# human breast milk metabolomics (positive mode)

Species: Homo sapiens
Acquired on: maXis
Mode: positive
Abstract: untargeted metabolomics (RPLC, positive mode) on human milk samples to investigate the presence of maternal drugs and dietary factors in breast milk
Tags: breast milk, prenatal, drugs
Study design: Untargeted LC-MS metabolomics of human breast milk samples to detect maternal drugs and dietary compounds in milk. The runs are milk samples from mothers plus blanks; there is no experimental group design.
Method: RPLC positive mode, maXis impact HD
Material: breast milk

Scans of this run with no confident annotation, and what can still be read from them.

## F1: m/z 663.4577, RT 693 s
strong (>30%): 495.2676 [C30H40O4P+] 551.3283 [C34H48O4P+] 439.2046 [C26H32O4P+] 607.3923 [C38H56O4P+ loss of C4H8] 496.2732 552.3369
medium (5-30%): 497.2725 608.3962 661.4423 383.1494 363.1698 [C20H28O4P+] 324.7505 569.8486 205.1136
Annotation: Ion C42H64O4P+, likely [M+H]+ of C42H63O4P; structure open.
Structure candidates for C42H63O4P [M+H]+, most likely first: Tris(2,4-di-tert-butylphenyl)phosphate, CC(C)(C)c1ccc(OP(=O)(Oc2ccc(C(C)(C)C)cc2C(C)(C)C)Oc2ccc(C(C)(C)C)cc2C(C)(C)C)c(C(C)(C)C)c1 0.30; tris(2,5-ditert-butylphenyl) phosphate, CC(C)(C)c1ccc(C(C)(C)C)c(OP(=O)(Oc2cc(C(C)(C)C)ccc2C(C)(C)C)Oc2cc(C(C)(C)C)ccc2C(C)(C)C)c1 0.04; tris(2,6-ditert-butylphenyl) phosphate, CC(C)(C)c1cccc(C(C)(C)C)c1OP(=O)(Oc1c(C(C)(C)C)cccc1C(C)(C)C)Oc1c(C(C)(C)C)cccc1C(C)(C)C 0.03; other 0.63

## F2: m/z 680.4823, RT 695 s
strong (>30%): 495.2675 [C30H40O4P+] 551.3316 [C34H48O4P+] 607.3931 [C38H56O4P+ loss of C4H11N] 496.2715 608.4014 663.4566 [C42H64O4P+ loss of NH3] 552.3384
medium (5-30%): 439.2050 [C26H32O4P+] 609.3932 553.3367 664.4590 677.4429 142.1240 148.0111
Annotation: Likely Tris(2,4-di-tert-butylphenyl)phosphate, CC(C)(C)c1ccc(OP(=O)(Oc2ccc(C(C)(C)C)cc2C(C)(C)C)Oc2ccc(C(C)(C)C)cc2C(C)(C)C)c(C(C)(C)C)c1 (C42H63O4P, [M+NH4]+). Likely class: Organic phosphoric acids and derivatives.
Structure candidates for C42H63O4P [M+NH4]+, most likely first: Tris(2,4-di-tert-butylphenyl)phosphate, CC(C)(C)c1ccc(OP(=O)(Oc2ccc(C(C)(C)C)cc2C(C)(C)C)Oc2ccc(C(C)(C)C)cc2C(C)(C)C)c(C(C)(C)C)c1 0.78; other 0.22

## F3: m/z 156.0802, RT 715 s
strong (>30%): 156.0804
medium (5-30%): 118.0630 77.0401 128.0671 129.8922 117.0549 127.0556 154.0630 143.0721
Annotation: Best ion formula, uncertain: C11H10N+.

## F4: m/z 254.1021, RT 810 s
strong (>30%): 87.0450 [C4H7O2+] 172.0980 [C8H14NO3+ loss of C2H3NaO2]
medium (5-30%): 212.2388 101.0604 [C5H9O2+] 187.1181 127.9568 115.9654 143.1756 86.0616 [C4H8NO+] 172.1301 107.0882 116.9780 117.9607 186.1134 [C9H16NO3+ loss of CHNaO2]
Annotation: Ion C10H17NNaO5+, likely [M+Na]+ of C10H17NO5; structure open. Likely class: Carboxylic acids and derivatives. This scan alone may not settle the call.
Structure candidates for C10H17NO5 [M+Na]+, most likely first: 2-[acetyl(2-acetyloxyethyl)amino]ethyl acetate, CC(=O)OCCN(CCOC(C)=O)C(C)=O 0.32; other 0.68

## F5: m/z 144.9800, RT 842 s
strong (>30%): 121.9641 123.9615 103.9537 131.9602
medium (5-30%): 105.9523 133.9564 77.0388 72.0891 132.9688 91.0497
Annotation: Reads as inorganic or metal-containing ion.
